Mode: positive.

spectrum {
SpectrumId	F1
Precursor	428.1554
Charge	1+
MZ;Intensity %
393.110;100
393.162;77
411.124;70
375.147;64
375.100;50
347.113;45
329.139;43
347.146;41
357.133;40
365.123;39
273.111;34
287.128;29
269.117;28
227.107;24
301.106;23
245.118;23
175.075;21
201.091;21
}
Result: Unknown. Eluted at 3.3 min.

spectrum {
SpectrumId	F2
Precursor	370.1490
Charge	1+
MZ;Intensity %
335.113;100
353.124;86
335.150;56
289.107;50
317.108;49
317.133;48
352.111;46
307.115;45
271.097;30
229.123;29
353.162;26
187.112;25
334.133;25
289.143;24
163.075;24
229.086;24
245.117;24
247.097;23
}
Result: C17H24NO8+; most likely C17H20O8 as [M+NH4]+. No structure assigned. Eluted at 3.3 min.
Assigned peaks: m/z 163.075 C10H11O2+; m/z 187.112 C13H15O+; m/z 229.086 C14H13O3+; m/z 229.123 C15H17O2+; m/z 245.117 C15H17O3+; m/z 247.097 C14H15O4+; m/z 271.097 C16H15O4+; m/z 289.107 C16H17O5+; m/z 335.113 C17H19O7+; m/z 353.124 C17H21O8+

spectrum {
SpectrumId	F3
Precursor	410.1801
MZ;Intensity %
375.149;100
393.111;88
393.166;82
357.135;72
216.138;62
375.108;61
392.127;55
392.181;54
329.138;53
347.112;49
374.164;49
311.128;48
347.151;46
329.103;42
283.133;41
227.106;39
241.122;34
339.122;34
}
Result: Tentative composition C20H28NO8+. Eluted at 3.3 min.
Assigned peaks: m/z 216.138 C14H18NO+; m/z 227.106 C15H15O2+; m/z 241.122 C16H17O2+; m/z 283.133 C18H19O3+; m/z 311.128 C19H19O4+; m/z 329.103 C18H17O6+; m/z 329.138 C19H21O5+; m/z 347.112 C18H19O7+; m/z 347.151 C19H23O6+; m/z 357.135 C20H21O6+

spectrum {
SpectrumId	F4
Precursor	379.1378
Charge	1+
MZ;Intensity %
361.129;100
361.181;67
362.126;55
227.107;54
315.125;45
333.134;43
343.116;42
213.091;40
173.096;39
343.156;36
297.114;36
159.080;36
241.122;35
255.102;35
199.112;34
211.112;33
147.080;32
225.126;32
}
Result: Losses from the precursor: H2O to 361.129, CH2O2 to 333.134. Low-mass fragments fit 159.080 C11H11O+, 147.080 C10H11O+. Eluted at 3.3 min.

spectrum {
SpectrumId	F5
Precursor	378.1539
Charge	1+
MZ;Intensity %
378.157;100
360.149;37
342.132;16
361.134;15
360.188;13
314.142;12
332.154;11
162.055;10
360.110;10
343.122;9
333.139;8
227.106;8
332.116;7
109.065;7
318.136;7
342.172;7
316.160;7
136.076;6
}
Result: C19H24NO7+; most likely C19H23NO7 as [M+H]+. No structure assigned. Eluted at 3.3 min.

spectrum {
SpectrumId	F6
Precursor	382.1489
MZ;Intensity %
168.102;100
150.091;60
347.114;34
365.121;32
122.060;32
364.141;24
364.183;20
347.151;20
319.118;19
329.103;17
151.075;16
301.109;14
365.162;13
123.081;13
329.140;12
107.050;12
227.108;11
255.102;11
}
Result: C18H24NO8+; most likely C18H23NO8 as [M+H]+. No structure assigned. Eluted at 3.3 min.
Assigned peaks: m/z 107.050 C7H7O+; m/z 122.060 C7H8NO+; m/z 123.081 C8H11O+; m/z 150.091 C9H12NO+; m/z 151.075 C9H11O2+; m/z 168.102 C9H14NO2+; m/z 255.102 C16H15O3+; m/z 319.118 C17H19O6+; m/z 329.103 C18H17O6+; m/z 347.114 C18H19O7+

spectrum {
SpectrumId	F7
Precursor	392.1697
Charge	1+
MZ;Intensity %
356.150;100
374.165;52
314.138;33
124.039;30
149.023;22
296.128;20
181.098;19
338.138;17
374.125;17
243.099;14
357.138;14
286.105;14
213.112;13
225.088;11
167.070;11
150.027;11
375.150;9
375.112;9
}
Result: Losses from the precursor: 2 H2O to 356.150. Low-mass fragments fit 149.023 C8H5O3+, 124.039 C6H6NO2+. Possible markers: 149.023 (phthalate). Eluted at 3.4 min.

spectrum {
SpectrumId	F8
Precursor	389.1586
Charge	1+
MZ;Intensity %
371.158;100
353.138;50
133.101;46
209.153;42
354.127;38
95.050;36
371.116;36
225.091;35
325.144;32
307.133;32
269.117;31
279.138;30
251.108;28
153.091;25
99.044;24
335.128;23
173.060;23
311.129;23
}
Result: Losses from the precursor: 2 H2O to 353.138, 3 H2O to 335.128, CH2O2 + H2O to 325.144. Low-mass fragments fit 133.101 C10H13+, 99.044 C5H7O2+, 95.050 C6H7O+. Eluted at 3.4 min.

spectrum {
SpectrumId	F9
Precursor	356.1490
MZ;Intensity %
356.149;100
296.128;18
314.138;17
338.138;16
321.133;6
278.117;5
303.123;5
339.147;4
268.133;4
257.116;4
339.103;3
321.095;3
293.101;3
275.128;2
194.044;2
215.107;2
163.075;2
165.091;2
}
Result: Composition C20H22NO5+; not identified further. This ion alone may not settle the call. Eluted at 3.4 min.

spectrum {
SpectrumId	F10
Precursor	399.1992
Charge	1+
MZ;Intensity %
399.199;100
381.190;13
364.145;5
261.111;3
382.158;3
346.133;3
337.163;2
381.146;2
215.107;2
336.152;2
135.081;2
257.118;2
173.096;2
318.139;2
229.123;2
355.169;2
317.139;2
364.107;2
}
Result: Losses from the precursor: H2O to 381.190. Eluted at 3.5 min.

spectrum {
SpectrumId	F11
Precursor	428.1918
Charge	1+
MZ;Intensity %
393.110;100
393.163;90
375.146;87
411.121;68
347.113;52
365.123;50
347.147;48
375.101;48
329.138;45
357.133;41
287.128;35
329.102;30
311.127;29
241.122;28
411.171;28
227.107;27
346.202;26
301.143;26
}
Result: C20H30NO9+; most likely C20H26O9 as [M+NH4]+. No structure assigned. Eluted at 3.5 min.

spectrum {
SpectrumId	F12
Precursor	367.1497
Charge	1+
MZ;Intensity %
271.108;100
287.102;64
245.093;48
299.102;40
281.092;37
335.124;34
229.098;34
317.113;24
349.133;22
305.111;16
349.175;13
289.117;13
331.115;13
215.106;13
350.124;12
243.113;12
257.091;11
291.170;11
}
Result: C17H23N2O7+; most likely C17H22N2O7 as [M+H]+. No structure assigned. Eluted at 3.5 min.
Assigned peaks: m/z 229.098 C13H13N2O2+; m/z 243.113 C14H15N2O2+; m/z 245.093 C13H13N2O3+; m/z 271.108 C15H15N2O3+; m/z 281.092 C16H13N2O3+; m/z 335.124 C16H19N2O6+; m/z 350.124 C17H20NO7+

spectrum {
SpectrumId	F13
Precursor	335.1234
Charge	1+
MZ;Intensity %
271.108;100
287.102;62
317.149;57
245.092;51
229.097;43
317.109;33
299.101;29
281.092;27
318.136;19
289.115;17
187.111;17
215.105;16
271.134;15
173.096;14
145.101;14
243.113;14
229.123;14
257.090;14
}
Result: Tentative composition C16H19N2O6+. May be an in-source fragment. Eluted at 3.5 min.
Assigned peaks: m/z 145.101 C11H13+; m/z 173.096 C12H13O+; m/z 229.097 C13H13N2O2+; m/z 229.123 C15H17O2+; m/z 243.113 C14H15N2O2+; m/z 245.092 C13H13N2O3+; m/z 257.090 C11H15NO6+•; m/z 271.108 C15H15N2O3+; m/z 281.092 C16H13N2O3+; m/z 287.102 C15H15N2O4+

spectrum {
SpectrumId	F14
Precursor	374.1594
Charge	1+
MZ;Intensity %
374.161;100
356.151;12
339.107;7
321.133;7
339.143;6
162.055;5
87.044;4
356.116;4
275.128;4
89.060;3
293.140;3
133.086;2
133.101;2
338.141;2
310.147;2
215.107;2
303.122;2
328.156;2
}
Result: Tentative composition C20H24NO6+. Eluted at 3.5 min.
Assigned peaks: m/z 87.044 C4H7O2+; m/z 89.060 C4H9O2+; m/z 133.086 C6H13O3+; m/z 133.101 C10H13+; m/z 162.055 C9H8NO2+; m/z 215.107 C14H15O2+; m/z 275.128 C16H19O4+; m/z 293.140 C16H21O5+; m/z 303.122 C17H19O5+; m/z 321.133 C17H21O6+; m/z 374.161 C20H24NO6+ precursor

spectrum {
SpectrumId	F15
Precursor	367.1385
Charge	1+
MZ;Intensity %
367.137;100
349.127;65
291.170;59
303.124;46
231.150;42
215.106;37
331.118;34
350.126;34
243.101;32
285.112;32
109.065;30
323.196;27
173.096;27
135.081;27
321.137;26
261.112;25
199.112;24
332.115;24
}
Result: Tentative composition C18H23O8+. Eluted at 3.5 min.
Assigned peaks: m/z 109.065 C7H9O+; m/z 173.096 C12H13O+; m/z 199.112 C14H15O+; m/z 261.112 C15H17O4+; m/z 285.112 C17H17O4+; m/z 303.124 C17H19O5+; m/z 331.118 C18H19O6+; m/z 367.137 C18H23O8+ precursor

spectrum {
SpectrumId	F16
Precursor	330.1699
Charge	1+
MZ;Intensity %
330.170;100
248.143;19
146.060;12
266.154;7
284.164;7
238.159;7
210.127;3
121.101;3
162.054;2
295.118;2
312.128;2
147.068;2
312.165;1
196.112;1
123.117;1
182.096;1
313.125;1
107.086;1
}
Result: C19H24NO4+; most likely C19H23NO4 as [M+H]+. No structure assigned. Eluted at 3.5 min.
Assigned peaks: m/z 107.086 C8H11+; m/z 121.101 C9H13+; m/z 123.117 C9H15+; m/z 146.060 C9H8NO+; m/z 162.054 C9H8NO2+; m/z 182.096 C13H12N+; m/z 196.112 C14H14N+; m/z 210.127 C15H16N+; m/z 238.159 C17H20N+; m/z 248.143 C18H18N+; m/z 266.154 C18H20NO+; m/z 284.164 C18H22NO2+; m/z 330.170 C19H24NO4+ precursor

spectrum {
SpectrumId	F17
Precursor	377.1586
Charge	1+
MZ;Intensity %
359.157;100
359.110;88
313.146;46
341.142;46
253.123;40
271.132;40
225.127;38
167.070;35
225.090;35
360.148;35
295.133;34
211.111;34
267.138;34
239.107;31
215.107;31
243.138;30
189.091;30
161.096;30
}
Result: C20H25O7+; most likely C20H24O7 as [M+H]+. No structure assigned. Eluted at 3.6 min.
Assigned peaks: m/z 161.096 C11H13O+; m/z 167.070 C9H11O3+; m/z 189.091 C12H13O2+; m/z 215.107 C14H15O2+; m/z 225.127 C16H17O+; m/z 239.107 C16H15O2+; m/z 243.138 C16H19O2+; m/z 253.123 C17H17O2+; m/z 267.138 C18H19O2+; m/z 295.133 C19H19O3+

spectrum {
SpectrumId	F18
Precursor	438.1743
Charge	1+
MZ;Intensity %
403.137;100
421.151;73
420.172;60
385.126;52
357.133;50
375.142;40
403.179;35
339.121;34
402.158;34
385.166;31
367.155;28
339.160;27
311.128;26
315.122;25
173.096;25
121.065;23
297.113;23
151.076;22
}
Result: Low-mass fragments fit 151.076 C9H11O2+, 121.065 C8H9O+. Eluted at 3.6 min.

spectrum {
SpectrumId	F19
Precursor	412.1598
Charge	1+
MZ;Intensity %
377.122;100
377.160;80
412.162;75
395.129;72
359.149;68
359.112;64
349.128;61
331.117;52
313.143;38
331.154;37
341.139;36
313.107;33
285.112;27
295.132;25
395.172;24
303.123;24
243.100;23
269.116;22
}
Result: C19H26NO9+; most likely C19H22O9 as [M+NH4]+. No structure assigned. Eluted at 3.7 min.

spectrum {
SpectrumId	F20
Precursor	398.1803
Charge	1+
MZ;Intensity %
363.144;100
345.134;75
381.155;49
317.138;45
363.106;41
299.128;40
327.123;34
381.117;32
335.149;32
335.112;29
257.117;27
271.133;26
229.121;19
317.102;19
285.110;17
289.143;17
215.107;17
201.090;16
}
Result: Losses from the precursor: NH3 to 381.155, H2O + NH3 to 363.144. Formula candidates: C19H28NO8+ (66% of fragment height). Top candidate: [M+NH4]+ of C19H24O8. Under C19H28NO8+: peaks explained: 381.155 C19H25O8+, 363.144 C19H23O7+, 345.134 C19H21O6+, 335.149 C18H23O6+, 327.123 C19H19O5+, 317.138 C18H21O5+, 317.102 C17H17O6+, 299.128 C18H19O4+, 271.133 C17H19O3+, 257.117 C16H17O3+, 215.107 C14H15O2+, 201.090 C13H13O2+. Eluted at 3.7 min.

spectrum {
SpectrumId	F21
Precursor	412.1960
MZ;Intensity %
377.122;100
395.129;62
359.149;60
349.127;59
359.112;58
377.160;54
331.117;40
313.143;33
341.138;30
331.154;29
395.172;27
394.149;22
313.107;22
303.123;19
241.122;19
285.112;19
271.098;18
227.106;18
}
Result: C20H30NO8+; most likely C20H26O8 as [M+NH4]+. No structure assigned. Eluted at 3.7 min.
Assigned peaks: m/z 285.112 C17H17O4+; m/z 303.123 C17H19O5+; m/z 313.107 C18H17O5+; m/z 313.143 C19H21O4+; m/z 331.117 C18H19O6+; m/z 331.154 C19H23O5+; m/z 359.149 C20H23O6+; m/z 377.160 C20H25O7+; m/z 395.172 C20H27O8+

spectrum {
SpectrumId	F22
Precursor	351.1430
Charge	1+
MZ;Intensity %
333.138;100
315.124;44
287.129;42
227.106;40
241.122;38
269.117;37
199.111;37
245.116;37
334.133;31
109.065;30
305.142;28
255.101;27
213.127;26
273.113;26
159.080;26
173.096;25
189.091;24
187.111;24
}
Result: Losses from the precursor: CH2O2 + H2O to 287.129, C6H10O5 to 189.091. Low-mass fragments fit 173.096 C12H13O+, 159.080 C11H11O+, 109.065 C7H9O+. Eluted at 3.7 min.

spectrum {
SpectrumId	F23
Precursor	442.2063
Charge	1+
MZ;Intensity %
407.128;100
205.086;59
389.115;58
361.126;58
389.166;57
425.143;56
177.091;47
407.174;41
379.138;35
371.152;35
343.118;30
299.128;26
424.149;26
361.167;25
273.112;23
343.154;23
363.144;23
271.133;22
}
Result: C21H32NO9+; most likely C21H28O9 as [M+NH4]+. No structure assigned. Eluted at 3.7 min.

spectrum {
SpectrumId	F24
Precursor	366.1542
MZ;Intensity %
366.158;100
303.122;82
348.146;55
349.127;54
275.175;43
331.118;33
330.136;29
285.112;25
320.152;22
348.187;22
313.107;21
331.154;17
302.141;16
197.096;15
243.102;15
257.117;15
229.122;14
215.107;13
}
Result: Tentative composition C18H24NO7+. Eluted at 3.7 min.

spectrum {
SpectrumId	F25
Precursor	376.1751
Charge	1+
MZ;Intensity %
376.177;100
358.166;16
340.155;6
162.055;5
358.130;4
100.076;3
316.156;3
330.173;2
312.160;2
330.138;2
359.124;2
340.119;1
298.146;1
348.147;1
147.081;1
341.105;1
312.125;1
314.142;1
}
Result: Tentative composition C20H26NO6+. Eluted at 3.7 min.
Assigned peaks: m/z 100.076 C5H10NO+; m/z 147.081 C10H11O+; m/z 162.055 C9H8NO2+; m/z 312.160 C19H22NO3+; m/z 316.156 C18H22NO4+; m/z 340.155 C20H22NO4+; m/z 358.166 C20H24NO5+; m/z 376.177 C20H26NO6+ precursor

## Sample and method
Source given for the study: environmental samples
MS platform: Q Exactive
Preparation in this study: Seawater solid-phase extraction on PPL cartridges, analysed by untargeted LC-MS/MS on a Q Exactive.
Material: coastal sea water DOM
Extract: PPL solid-phase extraction
Project: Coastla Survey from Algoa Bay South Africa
